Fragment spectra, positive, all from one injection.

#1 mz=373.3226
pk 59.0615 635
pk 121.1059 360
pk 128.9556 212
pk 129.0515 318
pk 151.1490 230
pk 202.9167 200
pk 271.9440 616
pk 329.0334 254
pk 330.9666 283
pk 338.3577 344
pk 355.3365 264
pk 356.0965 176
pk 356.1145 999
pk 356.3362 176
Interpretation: By mass alone: 151.1490 C11H19+, 59.0615 C2H7N2+. No confident formula. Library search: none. Elutes at 214 s.

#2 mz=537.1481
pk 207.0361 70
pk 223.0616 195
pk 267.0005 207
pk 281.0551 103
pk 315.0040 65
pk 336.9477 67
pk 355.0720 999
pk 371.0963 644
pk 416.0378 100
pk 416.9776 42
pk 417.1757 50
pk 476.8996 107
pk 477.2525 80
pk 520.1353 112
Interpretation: Likely siloxane background ion. Elutes at 182 s.

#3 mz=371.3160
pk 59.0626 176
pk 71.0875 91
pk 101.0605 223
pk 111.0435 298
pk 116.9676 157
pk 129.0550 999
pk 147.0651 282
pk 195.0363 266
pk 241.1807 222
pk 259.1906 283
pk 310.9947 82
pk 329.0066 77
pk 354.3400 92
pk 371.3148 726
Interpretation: [M+H]+ of C22H42O4; best candidate, uncertain: Di(2-ethylhexyl) adipate, CCCCC(CC)COC(=O)CCCCC(=O)OCC(CC)CCCC. This scan alone may not settle the call. Elutes at 212 s.
Fragment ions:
- m/z 101.0605 C5H9O2+
- m/z 111.0435 C6H7O2+
- m/z 129.0550 C6H9O3+
- m/z 147.0651 C6H11O4+
- m/z 241.1807 C14H25O3+
- m/z 259.1906 C14H27O4+
- m/z 371.3148 C22H43O4+ precursor
Chance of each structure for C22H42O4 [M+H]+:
- Di(2-ethylhexyl) adipate, CCCCC(CC)COC(=O)CCCCC(=O)OCC(CC)CCCC (0.67)
- Dioctyl adipate, CCCCCCCCOC(=O)CCCCC(=O)OCCCCCCCC (0.04)
- other (0.29)

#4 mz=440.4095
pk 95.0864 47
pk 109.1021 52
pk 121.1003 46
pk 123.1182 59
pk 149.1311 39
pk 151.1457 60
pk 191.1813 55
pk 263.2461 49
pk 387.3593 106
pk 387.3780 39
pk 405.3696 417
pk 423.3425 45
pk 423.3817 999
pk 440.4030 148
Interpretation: Tentative composition C27H54NO3+. Another ion of the same compound would help confirm this. Elutes at 183 s.
Fragment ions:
- m/z 95.0864 C7H11+
- m/z 109.1021 C8H13+
- m/z 121.1003 C9H13+
- m/z 423.3817 C27H51O3+

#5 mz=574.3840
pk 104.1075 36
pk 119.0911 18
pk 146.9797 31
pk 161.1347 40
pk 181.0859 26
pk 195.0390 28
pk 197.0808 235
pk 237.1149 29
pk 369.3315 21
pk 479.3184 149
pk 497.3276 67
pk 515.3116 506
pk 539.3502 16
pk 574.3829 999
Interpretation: A weak lead: LPC 20:0 or its isomer PC O-20:0, C28H58NO7P, [M+Na]+. Elutes at 199 s.
Fragment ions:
- m/z 104.1075 C5H14NO+
- m/z 181.0859 C10H13O3+
- m/z 195.0390 C4H13NaO5P+
- m/z 197.0808 C10H13O4+
- m/z 515.3116 C25H49NaO7P+
- m/z 574.3829 C28H58NNaO7P+ precursor

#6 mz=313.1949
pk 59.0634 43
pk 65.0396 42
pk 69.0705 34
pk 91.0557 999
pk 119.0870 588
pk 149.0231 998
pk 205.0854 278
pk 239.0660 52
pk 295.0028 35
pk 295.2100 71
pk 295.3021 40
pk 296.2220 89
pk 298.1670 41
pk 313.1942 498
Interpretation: Tentative composition C24H25+. Another ion of the same compound would help confirm this. Elutes at 201 s.

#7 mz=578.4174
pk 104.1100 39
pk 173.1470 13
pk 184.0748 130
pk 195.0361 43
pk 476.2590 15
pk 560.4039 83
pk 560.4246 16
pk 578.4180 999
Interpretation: C30H61NO7P+; most likely C30H60NO7P as [M+H]+. No structure assigned. This scan alone may not settle the call. Elutes at 208 s.

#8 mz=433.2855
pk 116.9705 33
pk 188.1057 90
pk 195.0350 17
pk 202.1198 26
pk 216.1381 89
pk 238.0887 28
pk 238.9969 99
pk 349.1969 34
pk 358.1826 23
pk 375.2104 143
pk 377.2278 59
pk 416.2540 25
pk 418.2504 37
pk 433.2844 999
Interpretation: Tentative composition C28H37N2O2+. This scan alone may not settle the call. Elutes at 207 s.

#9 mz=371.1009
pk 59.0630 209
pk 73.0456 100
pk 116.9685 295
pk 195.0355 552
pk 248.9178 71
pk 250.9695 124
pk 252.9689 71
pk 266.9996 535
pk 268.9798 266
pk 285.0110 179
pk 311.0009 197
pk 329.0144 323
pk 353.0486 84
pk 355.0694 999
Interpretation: Likely siloxane background ion. Elutes at 181 s.

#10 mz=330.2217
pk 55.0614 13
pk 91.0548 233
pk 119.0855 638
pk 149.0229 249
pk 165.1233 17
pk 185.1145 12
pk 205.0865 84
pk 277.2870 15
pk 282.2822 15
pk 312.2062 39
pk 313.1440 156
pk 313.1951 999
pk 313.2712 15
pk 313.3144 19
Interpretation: Precursor loses NH3 to 313.1951. Formula candidates: C24H28N+, score 0.72; C16H32N3O2S+, score 0.27. Top candidate: [M+H]+ of C24H27N. If C24H28N+: peaks explained: 313.1951 C24H25+, 119.0855 C9H11+, 91.0548 C7H7+. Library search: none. Elutes at 198 s.

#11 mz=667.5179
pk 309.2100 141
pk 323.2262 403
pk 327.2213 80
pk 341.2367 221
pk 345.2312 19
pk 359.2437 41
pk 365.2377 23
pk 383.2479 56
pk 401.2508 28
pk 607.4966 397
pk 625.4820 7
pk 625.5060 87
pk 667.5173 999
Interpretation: Precursor loses C2H2O to 625.5060, C2H4O2 to 607.4966. Formula candidates: C45H67N2O2+, score 0.09. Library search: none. Elutes at 195 s.

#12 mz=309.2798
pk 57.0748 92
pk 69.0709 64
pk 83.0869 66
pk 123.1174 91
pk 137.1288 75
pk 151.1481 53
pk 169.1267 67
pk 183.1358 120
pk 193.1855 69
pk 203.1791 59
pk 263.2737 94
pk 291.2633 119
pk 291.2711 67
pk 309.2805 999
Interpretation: Tentative composition C20H37O2+. Elutes at 191 s.

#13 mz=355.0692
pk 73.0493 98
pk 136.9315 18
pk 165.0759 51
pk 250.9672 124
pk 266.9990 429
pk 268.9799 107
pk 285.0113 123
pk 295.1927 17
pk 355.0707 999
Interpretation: Likely siloxane background ion. Elutes at 186 s.

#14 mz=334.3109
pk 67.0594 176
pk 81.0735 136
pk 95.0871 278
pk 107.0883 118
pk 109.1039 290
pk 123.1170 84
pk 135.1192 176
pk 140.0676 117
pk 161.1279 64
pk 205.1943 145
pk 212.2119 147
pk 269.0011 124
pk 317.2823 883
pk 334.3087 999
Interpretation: Ion formula C22H40NO+; adduct and structure open. This scan alone may not settle the call. Elutes at 199 s.

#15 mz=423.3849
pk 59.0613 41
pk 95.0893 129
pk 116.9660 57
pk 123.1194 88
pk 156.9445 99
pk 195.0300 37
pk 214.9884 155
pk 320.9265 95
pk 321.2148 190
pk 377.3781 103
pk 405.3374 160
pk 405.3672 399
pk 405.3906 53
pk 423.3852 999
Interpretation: Tentative composition C27H51O3+. This scan alone may not settle the call. Elutes at 186 s.

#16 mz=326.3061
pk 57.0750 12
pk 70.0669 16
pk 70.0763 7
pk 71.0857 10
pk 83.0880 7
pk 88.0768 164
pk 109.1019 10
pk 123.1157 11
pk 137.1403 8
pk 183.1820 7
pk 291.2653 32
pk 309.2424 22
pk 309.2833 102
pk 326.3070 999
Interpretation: C20H40NO2+; most likely C20H39NO2 as [M+H]+. No structure assigned. Elutes at 185 s.

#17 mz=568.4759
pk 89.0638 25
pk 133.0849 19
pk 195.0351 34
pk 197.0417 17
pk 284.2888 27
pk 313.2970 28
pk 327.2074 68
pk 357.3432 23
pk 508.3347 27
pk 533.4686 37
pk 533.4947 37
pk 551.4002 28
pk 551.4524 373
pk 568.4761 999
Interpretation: Tentatively CCCCCCCCCCCCCCCCOCCOCCOCCOCCOCCOCCOCCO or a related isomer (C30H62O8, [M+NH4]+). This scan alone may not settle the call. Elutes at 210 s.
Fragment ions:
- m/z 551.4524 C30H63O8+
- m/z 568.4761 C30H66NO8+ precursor
Chance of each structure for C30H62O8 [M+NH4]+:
- CCCCCCCCCCCCCCCCOCCOCCOCCOCCOCCOCCOCCO (0.58)
- other (0.42)

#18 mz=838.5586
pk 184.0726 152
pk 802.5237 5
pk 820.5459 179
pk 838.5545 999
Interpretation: C46H81NO10P+; most likely C46H80NO10P as [M+H]+. No structure assigned. Elutes at 218 s.
Fragment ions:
- m/z 184.0726 C5H15NO4P+
- m/z 820.5459 C46H79NO9P+
- m/z 838.5545 C46H81NO10P+ precursor

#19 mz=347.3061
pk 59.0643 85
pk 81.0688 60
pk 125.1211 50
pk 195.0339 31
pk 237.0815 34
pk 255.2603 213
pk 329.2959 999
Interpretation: Precursor loses H2O to 329.2959. Formula candidates: C22H39N2O+, score 0.87. Top candidate: [M+H]+ of C22H38N2O. If C22H39N2O+: fragments: 329.2959 C22H37N2+, 81.0688 C6H9+. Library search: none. Elutes at 196 s.

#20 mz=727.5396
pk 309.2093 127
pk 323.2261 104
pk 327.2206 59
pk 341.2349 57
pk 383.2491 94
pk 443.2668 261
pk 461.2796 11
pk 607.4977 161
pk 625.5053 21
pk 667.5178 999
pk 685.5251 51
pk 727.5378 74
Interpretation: Precursor loses C2H4O2 to 667.5178. Formula candidates: C40H76N2O7P+, score 0.08. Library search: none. Elutes at 195 s.

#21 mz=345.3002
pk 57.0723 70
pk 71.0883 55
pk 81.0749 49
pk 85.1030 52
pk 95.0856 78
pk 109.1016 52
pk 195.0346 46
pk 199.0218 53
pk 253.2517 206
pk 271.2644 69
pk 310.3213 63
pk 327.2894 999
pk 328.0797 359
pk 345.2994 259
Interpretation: A weak lead: MG 17:0, C20H40O4, [M+H]+. This scan alone may not settle the call. Elutes at 199 s.
Fragment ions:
- m/z 95.0856 C7H11+
- m/z 109.1016 C8H13+
- m/z 253.2517 C17H33O+
- m/z 271.2644 C17H35O2+
- m/z 327.2894 C20H39O3+
- m/z 345.2994 C20H41O4+ precursor

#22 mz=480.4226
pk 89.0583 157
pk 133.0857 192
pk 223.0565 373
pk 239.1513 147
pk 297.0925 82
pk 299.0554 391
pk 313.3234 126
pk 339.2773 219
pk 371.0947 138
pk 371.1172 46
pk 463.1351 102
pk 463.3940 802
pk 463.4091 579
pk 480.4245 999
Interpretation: Ion formula C26H58NO6+; adduct and structure open. This scan alone may not settle the call. Elutes at 220 s.

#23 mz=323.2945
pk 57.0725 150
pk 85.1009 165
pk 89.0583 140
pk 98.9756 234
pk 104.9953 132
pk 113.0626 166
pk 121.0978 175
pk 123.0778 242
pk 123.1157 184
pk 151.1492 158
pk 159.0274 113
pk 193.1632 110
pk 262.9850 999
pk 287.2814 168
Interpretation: By mass alone: 151.1492 C11H19+, 85.1009 C6H13+. No confident formula. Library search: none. Elutes at 209 s.

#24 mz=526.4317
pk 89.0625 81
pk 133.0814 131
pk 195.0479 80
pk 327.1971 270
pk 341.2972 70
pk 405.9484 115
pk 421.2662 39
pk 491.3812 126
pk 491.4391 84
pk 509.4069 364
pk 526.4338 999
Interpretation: Tentative composition C27H60NO8+. This scan alone may not settle the call. Elutes at 179 s.

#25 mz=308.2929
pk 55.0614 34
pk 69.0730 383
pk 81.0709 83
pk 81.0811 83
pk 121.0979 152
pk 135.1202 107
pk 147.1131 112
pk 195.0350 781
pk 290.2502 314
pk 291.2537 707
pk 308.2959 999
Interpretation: Ion formula C20H38NO+; adduct and structure open. This scan alone may not settle the call. Elutes at 180 s.

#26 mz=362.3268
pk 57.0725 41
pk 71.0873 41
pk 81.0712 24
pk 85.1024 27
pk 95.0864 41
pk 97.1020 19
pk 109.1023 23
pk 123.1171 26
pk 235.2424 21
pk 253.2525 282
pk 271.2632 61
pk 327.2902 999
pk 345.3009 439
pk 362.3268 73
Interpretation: Likely the lipid MG 17:0 (C20H40O4, [M+NH4]+). Elutes at 194 s.
Fragment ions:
- m/z 95.0864 C7H11+
- m/z 253.2525 C17H33O+
- m/z 271.2632 C17H35O2+
- m/z 327.2902 C20H39O3+
- m/z 345.3009 C20H41O4+
- m/z 362.3268 C20H44NO4+ precursor

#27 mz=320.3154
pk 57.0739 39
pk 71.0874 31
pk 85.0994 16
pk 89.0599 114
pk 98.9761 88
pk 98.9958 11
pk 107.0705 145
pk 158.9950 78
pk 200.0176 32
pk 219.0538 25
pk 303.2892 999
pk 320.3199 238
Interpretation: Tentatively 2-(2-tetradecoxyethoxy)ethanol, CCCCCCCCCCCCCCOCCOCCO or a related isomer (C18H38O3, [M+NH4]+). Elutes at 178 s.
Fragment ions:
- m/z 107.0705 C4H11O3+
- m/z 303.2892 C18H39O3+
- m/z 320.3199 C18H42NO3+ precursor
Chance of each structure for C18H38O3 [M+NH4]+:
- 2-(2-tetradecoxyethoxy)ethanol, CCCCCCCCCCCCCCOCCOCCO (0.55)
- other (0.45)

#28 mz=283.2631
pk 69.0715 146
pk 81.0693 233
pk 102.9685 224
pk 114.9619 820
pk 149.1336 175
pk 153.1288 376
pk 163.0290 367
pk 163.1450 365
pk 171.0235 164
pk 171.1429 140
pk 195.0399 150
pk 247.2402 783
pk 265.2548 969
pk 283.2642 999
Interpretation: A weak lead: FA 18:1, C18H34O2, [M+H]+. Elutes at 188 s.

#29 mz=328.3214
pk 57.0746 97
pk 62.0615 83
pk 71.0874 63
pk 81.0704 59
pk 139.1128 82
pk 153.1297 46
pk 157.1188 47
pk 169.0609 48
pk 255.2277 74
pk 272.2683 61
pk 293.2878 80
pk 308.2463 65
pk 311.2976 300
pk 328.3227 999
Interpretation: Ion formula C20H42NO2+; adduct and structure open. Elutes at 198 s.

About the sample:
Species: Mus musculus
Method: positive ion mode
Health: diabetic
Material: Kidney
Genotype: db/db diabetic
Data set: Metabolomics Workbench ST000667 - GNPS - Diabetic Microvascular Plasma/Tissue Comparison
Keywords: Metabolomics Workbench, ST000667, MS analysis
MassIVE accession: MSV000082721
